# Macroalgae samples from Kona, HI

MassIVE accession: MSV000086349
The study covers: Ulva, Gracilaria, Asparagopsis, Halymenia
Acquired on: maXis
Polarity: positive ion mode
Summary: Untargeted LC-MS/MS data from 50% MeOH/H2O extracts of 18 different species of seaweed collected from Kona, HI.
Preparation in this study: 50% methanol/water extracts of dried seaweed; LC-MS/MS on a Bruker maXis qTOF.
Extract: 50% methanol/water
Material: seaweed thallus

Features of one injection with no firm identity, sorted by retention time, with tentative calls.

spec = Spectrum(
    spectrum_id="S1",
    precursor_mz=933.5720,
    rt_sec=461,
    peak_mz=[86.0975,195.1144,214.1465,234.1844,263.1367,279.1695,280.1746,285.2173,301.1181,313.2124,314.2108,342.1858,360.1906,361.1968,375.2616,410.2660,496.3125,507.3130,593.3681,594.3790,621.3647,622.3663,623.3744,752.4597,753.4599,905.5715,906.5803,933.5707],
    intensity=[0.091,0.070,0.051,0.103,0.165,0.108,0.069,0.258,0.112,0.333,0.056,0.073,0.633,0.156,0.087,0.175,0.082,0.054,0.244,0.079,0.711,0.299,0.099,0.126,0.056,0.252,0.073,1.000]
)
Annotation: Losses from the precursor: CO to 905.5715. Small ions: 86.0975 C5H12N+. Formula: undetermined. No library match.

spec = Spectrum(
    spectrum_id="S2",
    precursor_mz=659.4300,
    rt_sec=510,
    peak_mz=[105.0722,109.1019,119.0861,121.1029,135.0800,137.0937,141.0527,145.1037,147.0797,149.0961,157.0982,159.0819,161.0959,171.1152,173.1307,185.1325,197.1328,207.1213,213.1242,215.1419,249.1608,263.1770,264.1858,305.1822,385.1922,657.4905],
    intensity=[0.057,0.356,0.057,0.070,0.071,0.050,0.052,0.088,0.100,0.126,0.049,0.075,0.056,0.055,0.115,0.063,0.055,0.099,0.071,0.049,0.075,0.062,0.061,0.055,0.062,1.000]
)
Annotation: The ion is C42H59O6+. Much of the strong signal is not assigned to this ion.

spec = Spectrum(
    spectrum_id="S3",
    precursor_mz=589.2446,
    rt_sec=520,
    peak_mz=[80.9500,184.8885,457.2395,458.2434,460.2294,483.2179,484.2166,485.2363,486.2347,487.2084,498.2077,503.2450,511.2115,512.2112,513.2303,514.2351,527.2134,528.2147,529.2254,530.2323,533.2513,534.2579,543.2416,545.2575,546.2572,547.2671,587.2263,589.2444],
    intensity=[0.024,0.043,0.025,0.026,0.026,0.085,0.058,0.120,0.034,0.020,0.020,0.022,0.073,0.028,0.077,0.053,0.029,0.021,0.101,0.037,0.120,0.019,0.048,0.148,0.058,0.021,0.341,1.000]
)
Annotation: Losses from the precursor: CO2 to 545.2575, CH2O2 to 543.2416, C2H4O2 to 529.2254. Tentative composition C35H33N4O5+.
Candidates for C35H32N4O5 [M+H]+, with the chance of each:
0.47 C=Cc1c(C)c2cc3nc(c4c5[nH]c(cc6nc(cc1[nH]2)C(C)=C6CC)c(C)c5C(=O)C4C(=O)OC)C(C=CC(=O)O)=C3C
0.53 not listed

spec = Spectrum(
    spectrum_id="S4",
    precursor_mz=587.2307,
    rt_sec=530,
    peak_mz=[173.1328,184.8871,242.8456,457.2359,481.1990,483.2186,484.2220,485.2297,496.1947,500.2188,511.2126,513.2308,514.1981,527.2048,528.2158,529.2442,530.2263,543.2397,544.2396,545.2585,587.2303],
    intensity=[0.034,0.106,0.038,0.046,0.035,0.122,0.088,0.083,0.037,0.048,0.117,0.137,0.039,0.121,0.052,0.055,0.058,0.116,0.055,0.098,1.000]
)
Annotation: Losses from the precursor: CO2 to 543.2397, C2H2O3 to 513.2308. Small ions: 173.1328 C13H17+. Formula: undetermined. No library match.

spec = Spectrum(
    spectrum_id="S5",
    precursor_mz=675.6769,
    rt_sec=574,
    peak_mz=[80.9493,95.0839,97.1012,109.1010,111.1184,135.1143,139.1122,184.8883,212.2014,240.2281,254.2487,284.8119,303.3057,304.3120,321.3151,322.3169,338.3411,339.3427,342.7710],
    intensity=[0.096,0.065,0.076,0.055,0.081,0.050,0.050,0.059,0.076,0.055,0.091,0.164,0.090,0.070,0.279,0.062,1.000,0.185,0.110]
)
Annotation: A weak lead: FA 22:1 amide, C22H43NO, [2M+H]+. Another ion of the same compound would help confirm this.

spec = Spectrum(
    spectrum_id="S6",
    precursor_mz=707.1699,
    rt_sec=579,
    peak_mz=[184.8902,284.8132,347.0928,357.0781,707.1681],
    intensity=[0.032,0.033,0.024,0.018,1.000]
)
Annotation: Likely siloxane background ion. This scan alone may not settle the call.

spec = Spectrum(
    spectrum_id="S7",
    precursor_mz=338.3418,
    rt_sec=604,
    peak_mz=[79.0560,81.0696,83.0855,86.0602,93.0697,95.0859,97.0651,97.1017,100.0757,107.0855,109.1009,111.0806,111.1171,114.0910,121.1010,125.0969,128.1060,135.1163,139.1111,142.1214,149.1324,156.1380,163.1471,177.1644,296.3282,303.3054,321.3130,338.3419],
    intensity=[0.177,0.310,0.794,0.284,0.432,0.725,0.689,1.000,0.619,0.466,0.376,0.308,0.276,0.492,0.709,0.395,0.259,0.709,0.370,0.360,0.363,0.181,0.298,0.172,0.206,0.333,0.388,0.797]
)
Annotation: Losses from the precursor: NH3 to 321.3130, H2O + NH3 to 303.3054. Likely formula C22H43NO ([M+H]+, ion C22H44NO+). Likely class: Fatty Acyls.

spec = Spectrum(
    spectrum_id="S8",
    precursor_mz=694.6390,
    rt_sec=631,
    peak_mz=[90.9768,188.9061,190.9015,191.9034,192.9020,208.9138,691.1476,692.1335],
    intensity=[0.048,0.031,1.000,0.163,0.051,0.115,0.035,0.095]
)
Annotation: Likely inorganic or metal-containing ion.

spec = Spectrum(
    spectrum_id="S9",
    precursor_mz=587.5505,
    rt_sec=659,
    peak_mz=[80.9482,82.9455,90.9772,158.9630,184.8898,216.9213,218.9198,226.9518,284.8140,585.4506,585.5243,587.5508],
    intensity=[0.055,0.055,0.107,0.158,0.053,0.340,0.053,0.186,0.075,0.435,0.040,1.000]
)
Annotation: Likely inorganic or metal-containing ion.

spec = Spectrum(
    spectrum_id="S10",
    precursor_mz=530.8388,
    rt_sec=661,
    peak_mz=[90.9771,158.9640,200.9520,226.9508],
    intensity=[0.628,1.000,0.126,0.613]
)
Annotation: Reads as salt cluster ion (C5H9O12Cl2Na7K+).

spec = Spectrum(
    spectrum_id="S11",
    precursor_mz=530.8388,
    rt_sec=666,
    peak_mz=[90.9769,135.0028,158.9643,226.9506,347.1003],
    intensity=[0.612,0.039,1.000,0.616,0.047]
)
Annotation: Reads as salt cluster ion (C5H9O12Cl2Na7K+).

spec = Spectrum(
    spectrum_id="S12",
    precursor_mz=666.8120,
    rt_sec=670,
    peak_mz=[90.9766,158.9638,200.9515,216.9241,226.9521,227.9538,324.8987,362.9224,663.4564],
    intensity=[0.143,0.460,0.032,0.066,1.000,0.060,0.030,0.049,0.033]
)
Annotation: Likely inorganic or metal-containing ion.

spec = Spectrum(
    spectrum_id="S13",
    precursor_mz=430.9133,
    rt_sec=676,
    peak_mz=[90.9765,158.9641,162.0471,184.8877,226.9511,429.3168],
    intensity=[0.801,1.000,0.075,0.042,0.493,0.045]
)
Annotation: Likely inorganic or metal-containing ion.

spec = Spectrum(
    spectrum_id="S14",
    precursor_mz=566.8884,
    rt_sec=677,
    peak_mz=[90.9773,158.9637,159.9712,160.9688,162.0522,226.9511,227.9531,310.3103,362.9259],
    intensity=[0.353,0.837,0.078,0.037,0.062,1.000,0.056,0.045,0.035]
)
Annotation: Likely inorganic or metal-containing ion.

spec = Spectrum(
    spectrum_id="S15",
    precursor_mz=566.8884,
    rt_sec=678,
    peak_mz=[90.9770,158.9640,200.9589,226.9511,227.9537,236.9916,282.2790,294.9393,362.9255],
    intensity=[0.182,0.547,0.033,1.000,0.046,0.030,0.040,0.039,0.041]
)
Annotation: Likely inorganic or metal-containing ion.

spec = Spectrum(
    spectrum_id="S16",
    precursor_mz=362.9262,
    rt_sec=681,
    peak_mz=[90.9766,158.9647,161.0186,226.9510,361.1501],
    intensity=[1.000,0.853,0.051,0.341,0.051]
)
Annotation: Likely inorganic or metal-containing ion.

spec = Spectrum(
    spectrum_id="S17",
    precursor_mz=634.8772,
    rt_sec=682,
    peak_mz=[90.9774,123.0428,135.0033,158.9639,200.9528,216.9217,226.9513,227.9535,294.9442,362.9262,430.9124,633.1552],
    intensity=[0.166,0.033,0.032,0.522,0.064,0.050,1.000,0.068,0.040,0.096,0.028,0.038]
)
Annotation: Likely inorganic or metal-containing ion.

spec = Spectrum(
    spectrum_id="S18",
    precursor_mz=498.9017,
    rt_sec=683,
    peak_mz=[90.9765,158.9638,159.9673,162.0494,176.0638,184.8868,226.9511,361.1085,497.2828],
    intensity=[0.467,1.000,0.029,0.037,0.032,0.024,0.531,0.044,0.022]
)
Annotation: Reads as salt cluster ion (C7H3O10F6Na6+).

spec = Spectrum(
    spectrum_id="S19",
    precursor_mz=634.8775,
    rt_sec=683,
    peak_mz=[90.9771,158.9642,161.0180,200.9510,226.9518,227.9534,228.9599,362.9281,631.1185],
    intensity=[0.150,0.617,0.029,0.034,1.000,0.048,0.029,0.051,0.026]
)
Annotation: Likely inorganic or metal-containing ion.
